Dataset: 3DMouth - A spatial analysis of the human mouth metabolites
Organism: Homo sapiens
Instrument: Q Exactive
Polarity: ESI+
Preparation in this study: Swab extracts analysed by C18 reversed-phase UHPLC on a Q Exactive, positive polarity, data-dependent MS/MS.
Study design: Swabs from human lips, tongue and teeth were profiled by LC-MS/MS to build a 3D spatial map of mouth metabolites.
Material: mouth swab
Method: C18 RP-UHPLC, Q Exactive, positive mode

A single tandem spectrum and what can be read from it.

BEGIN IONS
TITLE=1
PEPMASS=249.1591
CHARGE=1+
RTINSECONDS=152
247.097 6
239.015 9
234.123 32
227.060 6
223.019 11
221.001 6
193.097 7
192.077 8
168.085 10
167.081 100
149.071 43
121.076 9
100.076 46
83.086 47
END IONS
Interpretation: Main product ions: 193.097 C10H13N2O2+, 167.081 C8H11N2O2+, 149.071 C8H9N2O+, 121.076 C7H9N2+, 100.076 C5H10NO+, 83.086 C6H11+. Ion formula probably C14H21N2O2+. Estimated probability 0.75.
